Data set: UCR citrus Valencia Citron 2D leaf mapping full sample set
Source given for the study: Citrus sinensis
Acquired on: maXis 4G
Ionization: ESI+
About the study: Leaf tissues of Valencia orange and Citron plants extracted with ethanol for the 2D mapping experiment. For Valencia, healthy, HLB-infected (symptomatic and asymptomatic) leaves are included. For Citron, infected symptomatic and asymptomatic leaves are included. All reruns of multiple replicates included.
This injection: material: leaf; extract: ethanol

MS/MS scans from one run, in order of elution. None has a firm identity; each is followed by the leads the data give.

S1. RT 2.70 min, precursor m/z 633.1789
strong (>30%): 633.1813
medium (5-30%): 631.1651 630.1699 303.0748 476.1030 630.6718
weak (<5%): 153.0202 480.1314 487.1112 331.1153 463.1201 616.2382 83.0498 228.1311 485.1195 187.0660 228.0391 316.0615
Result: The ion is C28H34NaO15+. This scan alone may not settle the call.

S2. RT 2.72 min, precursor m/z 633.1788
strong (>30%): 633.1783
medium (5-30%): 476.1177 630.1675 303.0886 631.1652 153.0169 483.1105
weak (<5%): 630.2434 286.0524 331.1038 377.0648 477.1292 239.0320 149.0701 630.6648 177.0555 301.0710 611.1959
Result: Ion formula probably C28H34NaO15+.

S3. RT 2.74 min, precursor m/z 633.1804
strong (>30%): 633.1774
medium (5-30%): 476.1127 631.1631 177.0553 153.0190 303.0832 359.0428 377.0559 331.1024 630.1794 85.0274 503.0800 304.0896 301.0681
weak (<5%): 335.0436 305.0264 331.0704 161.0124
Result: Ion C28H34NaO15+, likely [M+Na]+ of C28H34O15; structure open. This scan alone may not settle the call. Estimated probability 0.93.
Peaks: 633.1774 C28H34NaO15+ precursor; 503.0800 C21H20NaO13+; 331.1024 C14H19O9+; 177.0553 C10H9O3+; 153.0190 C7H5O4+; 85.0274 C4H5O2+
Candidates for C28H34O15 [M+Na]+, with the chance of each: Hesperidin, COc1ccc(C2CC(=O)c3c(O)cc(OC4OC(COC5OC(C)C(O)C(O)C5O)C(O)C(O)C4O)cc3O2)cc1O (0.25); Neohesperidin, COc1ccc(C2CC(=O)c3c(O)cc(OC4OC(CO)C(O)C(O)C4OC4OC(C)C(O)C(O)C4O)cc3O2)cc1O (0.08); Clematin, COc1cc(C2CC(=O)c3c(O)cc(OC4OC(COC5OC(C)C(O)C(O)C5O)C(O)C(O)C4O)cc3O2)ccc1O (0.08); COc1ccc(C=CC(=O)c2c(O)cc(OC3OC(CO)C(O)C(O)C3OC3OC(C)C(O)C(O)C3O)cc2O)cc1O (0.04); COc1ccc(C2CC(=O)c3c(O)cc(OC4OC(CO)C(OC5OC(C)C(O)C(O)C5O)C(O)C4O)cc3O2)cc1O (0.03); other (0.52)

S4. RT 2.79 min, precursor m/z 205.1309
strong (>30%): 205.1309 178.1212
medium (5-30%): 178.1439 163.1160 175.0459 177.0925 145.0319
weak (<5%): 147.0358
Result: Ion formula probably C10H18N2NaO+. This scan alone may not settle the call.

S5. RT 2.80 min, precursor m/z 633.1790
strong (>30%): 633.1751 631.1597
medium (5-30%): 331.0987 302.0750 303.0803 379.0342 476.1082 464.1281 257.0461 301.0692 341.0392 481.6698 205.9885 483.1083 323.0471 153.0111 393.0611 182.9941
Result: Ion formula probably C28H34NaO15+.

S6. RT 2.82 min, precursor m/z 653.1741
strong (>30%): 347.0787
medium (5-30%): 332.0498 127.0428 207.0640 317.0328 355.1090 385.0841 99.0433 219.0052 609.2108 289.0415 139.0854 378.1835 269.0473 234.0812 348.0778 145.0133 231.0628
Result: Ion formula probably C29H33O17+. Estimated probability 0.51.
Peaks: 385.0841 C9H21O16+; 355.1090 C27H15O+; 347.0787 C10H19O13+; 317.0328 C8H13O13+; 289.0415 C7H13O12+; 269.0473 C8H13O10+; 231.0628 C13H11O4+; 207.0640 C11H11O4+; 145.0133 C5H5O5+; 99.0433 C5H7O2+

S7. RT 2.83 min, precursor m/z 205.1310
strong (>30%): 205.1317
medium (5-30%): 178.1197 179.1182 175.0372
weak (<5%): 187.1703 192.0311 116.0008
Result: Ion formula probably C10H18N2NaO+. Estimated probability 0.57.
Peaks: 205.1317 C10H18N2NaO+ precursor; 178.1197 C9H17NNaO+

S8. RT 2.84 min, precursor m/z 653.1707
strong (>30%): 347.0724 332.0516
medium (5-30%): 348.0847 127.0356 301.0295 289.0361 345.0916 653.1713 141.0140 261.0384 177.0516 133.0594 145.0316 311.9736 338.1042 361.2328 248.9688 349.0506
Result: Ion C29H33O17+, likely [M+H]+ of C29H32O17; structure open. Estimated probability 0.72.
Peaks: 653.1713 C29H33O17+ precursor; 347.0724 C17H15O8+; 345.0916 C25H13O2+; 261.0384 C13H9O6+

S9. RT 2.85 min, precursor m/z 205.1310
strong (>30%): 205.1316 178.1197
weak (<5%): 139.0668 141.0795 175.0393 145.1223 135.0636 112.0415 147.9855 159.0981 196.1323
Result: Ion formula probably C10H18N2NaO+. This scan alone may not settle the call. Estimated probability 0.82.
Peaks: 205.1316 C10H18N2NaO+ precursor; 178.1197 C9H17NNaO+

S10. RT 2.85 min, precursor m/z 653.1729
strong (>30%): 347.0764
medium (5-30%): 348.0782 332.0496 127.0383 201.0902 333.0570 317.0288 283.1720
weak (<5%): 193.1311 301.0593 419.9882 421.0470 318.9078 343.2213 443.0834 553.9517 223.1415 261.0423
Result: Ion C29H33O17+, likely [M+H]+ of C29H32O17; structure open. Estimated probability 0.81.
Peaks: 443.0834 C18H19O13+; 421.0470 C11H17O17+; 347.0764 C17H15O8+; 333.0570 C16H13O8+; 317.0288 C15H9O8+; 201.0902 C13H13O2+; 127.0383 C6H7O3+

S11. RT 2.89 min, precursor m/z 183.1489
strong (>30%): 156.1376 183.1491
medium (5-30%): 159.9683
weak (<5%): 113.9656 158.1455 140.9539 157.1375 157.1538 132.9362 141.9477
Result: Ion C10H19N2O+, likely [M+H]+ of C10H18N2O; structure open. This scan alone may not settle the call. Estimated probability 0.91.
Peaks: 183.1491 C10H19N2O+ precursor; 156.1376 C9H18NO+

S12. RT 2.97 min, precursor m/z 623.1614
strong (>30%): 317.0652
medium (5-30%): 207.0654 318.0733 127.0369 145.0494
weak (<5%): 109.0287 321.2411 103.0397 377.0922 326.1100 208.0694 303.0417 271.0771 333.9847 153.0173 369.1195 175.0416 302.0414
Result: Tentatively COc1cc(-c2oc3cc(O)cc(O)c3c(=O)c2OC2OC(COC(=O)CC(C)(O)CC(=O)O)C(O)C(O)C2O)ccc1O or a related isomer (C28H30O16, [M+H]+). Estimated probability 0.55.
Peaks: 317.0652 C16H13O7+; 207.0654 C11H11O4+; 145.0494 C6H9O4+
Candidates for C28H30O16 [M+H]+, with the chance of each: COc1cc(-c2oc3cc(O)cc(O)c3c(=O)c2OC2OC(COC(=O)CC(C)(O)CC(=O)O)C(O)C(O)C2O)ccc1O (0.55); other (0.45)

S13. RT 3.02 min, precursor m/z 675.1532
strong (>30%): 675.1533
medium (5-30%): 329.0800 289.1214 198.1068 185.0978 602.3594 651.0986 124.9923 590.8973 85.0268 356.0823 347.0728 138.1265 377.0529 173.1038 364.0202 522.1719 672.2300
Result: The ion is C29H32NaO17+. This scan alone may not settle the call.

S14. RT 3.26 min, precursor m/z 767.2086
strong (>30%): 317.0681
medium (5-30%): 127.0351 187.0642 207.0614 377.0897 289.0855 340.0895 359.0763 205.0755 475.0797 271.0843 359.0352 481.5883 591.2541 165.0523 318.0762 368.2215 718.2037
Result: Ion C34H39O20+, likely [M+H]+ of C34H38O20; structure open. This scan alone may not settle the call. Estimated probability 0.81.
Peaks: 475.0797 C11H23O20+; 377.0897 C11H21O14+; 359.0763 C18H15O8+; 317.0681 C9H17O12+; 289.0855 C19H13O3+
Candidates for C34H38O20 [M+H]+, with the chance of each: COc1cc(-c2oc3cc(O)cc(O)c3c(=O)c2OC2OC(COC(=O)CC(C)(O)CC(=O)O)C(O)C(O)C2OC2OC(C)C(=O)C(O)C2O)ccc1O (in silico) (0.10); other (0.90)

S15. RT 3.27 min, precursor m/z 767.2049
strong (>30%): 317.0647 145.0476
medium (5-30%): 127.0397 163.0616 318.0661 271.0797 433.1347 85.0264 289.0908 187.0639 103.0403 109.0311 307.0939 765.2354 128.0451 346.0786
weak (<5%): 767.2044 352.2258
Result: Ion C34H39O20+, likely [M+H]+ of C34H38O20; structure open. Estimated probability 0.83.
Peaks: 767.2044 C34H39O20+ precursor; 433.1347 C18H25O12+; 317.0647 C16H13O7+; 307.0939 C19H15O4+; 289.0908 C12H17O8+; 271.0797 C12H15O7+; 127.0397 C6H7O3+
Candidates for C34H38O20 [M+H]+, with the chance of each: COc1cc(-c2oc3cc(O)cc(O)c3c(=O)c2OC2OC(COC(=O)CC(C)(O)CC(=O)O)C(O)C(O)C2OC2OC(C)C(=O)C(O)C2O)ccc1O (in silico) (0.11); other (0.89)

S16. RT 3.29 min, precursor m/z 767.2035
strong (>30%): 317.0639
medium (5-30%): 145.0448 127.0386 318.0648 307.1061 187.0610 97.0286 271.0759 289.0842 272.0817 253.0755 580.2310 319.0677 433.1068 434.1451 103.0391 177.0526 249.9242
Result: Ion formula probably C34H39O20+. Estimated probability 0.72.
Peaks: 317.0639 C16H13O7+; 289.0842 C19H13O3+; 271.0759 C19H11O2+; 187.0610 C8H11O5+; 177.0526 C10H9O3+; 127.0386 C6H7O3+; 103.0391 C4H7O3+; 97.0286 C5H5O2+

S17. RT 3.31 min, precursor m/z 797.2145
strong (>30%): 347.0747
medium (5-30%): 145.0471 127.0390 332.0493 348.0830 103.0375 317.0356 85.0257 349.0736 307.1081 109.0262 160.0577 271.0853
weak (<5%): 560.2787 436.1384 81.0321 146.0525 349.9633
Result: Ion C35H41O21+, likely [M+H]+ of C35H40O21; structure open. Estimated probability 0.85.
Peaks: 349.0736 C13H17O11+; 347.0747 C17H15O8+; 127.0390 C6H7O3+; 103.0375 C4H7O3+; 81.0321 C5H5O+

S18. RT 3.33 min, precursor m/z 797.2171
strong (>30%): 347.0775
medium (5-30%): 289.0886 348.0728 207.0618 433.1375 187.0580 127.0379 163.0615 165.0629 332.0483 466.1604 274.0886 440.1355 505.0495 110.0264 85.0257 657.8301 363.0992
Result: Ion formula probably C35H41O21+. This scan alone may not settle the call. Estimated probability 0.81.
Peaks: 363.0992 C25H15O3+; 347.0775 C17H15O8+; 289.0886 C12H17O8+; 187.0580 C8H11O5+; 127.0379 C6H7O3+

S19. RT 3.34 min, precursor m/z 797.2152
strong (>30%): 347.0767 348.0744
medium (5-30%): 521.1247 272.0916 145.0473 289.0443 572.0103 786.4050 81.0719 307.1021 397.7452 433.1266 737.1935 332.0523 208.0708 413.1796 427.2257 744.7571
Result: Ion formula probably C35H41O21+. This scan alone may not settle the call. Estimated probability 0.79.
Peaks: 737.1935 C33H37O19+; 521.1247 C24H25O13+; 433.1266 C25H21O7+; 427.2257 C29H31O3+; 413.1796 C20H29O9+; 347.0767 C17H15O8+; 307.1021 C12H19O9+

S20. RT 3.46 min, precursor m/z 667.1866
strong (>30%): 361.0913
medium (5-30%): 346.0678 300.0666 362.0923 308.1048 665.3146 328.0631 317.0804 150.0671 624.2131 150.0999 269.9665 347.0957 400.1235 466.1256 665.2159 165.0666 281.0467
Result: Ion formula probably C30H35O17+. Likely class: Flavonoids. Estimated probability 0.88.
Peaks: 361.0913 C18H17O8+; 347.0957 C14H19O10+; 317.0804 C20H13O4+

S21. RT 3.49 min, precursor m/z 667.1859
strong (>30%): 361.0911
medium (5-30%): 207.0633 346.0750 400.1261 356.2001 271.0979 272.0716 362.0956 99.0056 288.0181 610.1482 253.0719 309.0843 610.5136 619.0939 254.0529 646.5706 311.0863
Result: Ion formula probably C30H35O17+. Estimated probability 0.80.
Peaks: 361.0911 C18H17O8+; 271.0979 C16H15O4+; 253.0719 C12H13O6+; 207.0633 C11H11O4+

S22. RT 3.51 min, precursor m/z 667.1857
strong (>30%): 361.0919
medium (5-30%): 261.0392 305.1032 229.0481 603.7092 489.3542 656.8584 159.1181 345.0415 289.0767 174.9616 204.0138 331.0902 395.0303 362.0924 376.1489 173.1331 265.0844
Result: Ion formula probably C30H35O17+. Estimated probability 0.83.
Peaks: 395.0303 C9H15O17+; 361.0919 C18H17O8+; 345.0415 C13H13O11+; 305.1032 C16H17O6+; 289.0767 C8H17O11+; 265.0844 C17H13O3+; 261.0392 C13H9O6+; 229.0481 C13H9O4+; 173.1331 C13H17+

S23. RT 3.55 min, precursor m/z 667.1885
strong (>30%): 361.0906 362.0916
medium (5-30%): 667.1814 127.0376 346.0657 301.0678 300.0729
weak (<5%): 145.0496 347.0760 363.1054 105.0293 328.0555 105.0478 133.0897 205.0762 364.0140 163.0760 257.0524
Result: Tentatively COc1cc(-c2cc(=O)c3c(O)c(OC)c(O)c(OC)c3o2)ccc1OC1OC(COC(=O)CC(C)(O)CC(=O)O)C(O)C(O)C1O or a related isomer (C30H34O17, [M+H]+). Likely class: Flavonoids. Estimated probability 0.52.
Peaks: 667.1814 C30H35O17+ precursor; 361.0906 C18H17O8+; 301.0678 C16H13O6+; 145.0496 C6H9O4+; 127.0376 C6H7O3+
Candidates for C30H34O17 [M+H]+, with the chance of each: COc1cc(-c2cc(=O)c3c(O)c(OC)c(OC4OC(COC(=O)CC(C)(O)CC(=O)O)C(O)C(O)C4O)c(OC)c3o2)ccc1O (0.13); COc1cc(-c2cc(=O)c3c(O)c(OC)c(O)c(OC)c3o2)ccc1OC1OC(COC(=O)CC(C)(O)CC(=O)O)C(O)C(O)C1O (0.09); COc1cc(-c2cc(=O)c3c(O)c(OC)c(OC4OC(COC(=O)CC(C)(O)CC(=O)O)C(O)C(O)C4O)cc3o2)cc(OC)c1O (in silico) (0.07); other (0.71)

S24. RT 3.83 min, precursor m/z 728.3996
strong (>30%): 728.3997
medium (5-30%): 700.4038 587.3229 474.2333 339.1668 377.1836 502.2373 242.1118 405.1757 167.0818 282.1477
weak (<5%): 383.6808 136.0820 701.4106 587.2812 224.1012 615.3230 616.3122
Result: Ion formula probably C36H54N7O9+. Estimated probability 0.58.
Peaks: 728.3997 C36H54N7O9+ precursor; 700.4038 C35H54N7O8+; 502.2373 C23H32N7O6+; 405.1757 C19H25N4O6+; 242.1118 C10H16N3O4+; 224.1012 C10H14N3O3+; 167.0818 C8H11N2O2+
Candidates for C36H53N7O9 [M+H]+, with the chance of each: Citrusin III, CC(C)CC1NC(=O)C2CCCN2C(=O)C(CO)NC(=O)CNC(=O)C(Cc2ccc(O)cc2)NC(=O)C2CCCN2C(=O)C(CC(C)C)NC1=O (0.21); CC(C)CC1NC(=O)C(Cc2ccc(O)cc2)NC(=O)CNC(=O)C(CO)NC(=O)C2CCCN2C(=O)C2CCCN2C(=O)C(CC(C)C)NC1=O (0.16); other (0.63)

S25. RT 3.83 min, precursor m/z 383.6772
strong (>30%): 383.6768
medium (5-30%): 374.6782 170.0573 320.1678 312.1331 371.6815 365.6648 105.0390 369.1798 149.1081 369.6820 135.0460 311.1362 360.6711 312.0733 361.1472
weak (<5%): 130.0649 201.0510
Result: Losses from the precursor: H2O to 365.6648. Fragments with one fitting formula: 130.0649 C9H8N+. Often a marker: 130.0649 (indole methylene); isomers are possible. No formula scored well. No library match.
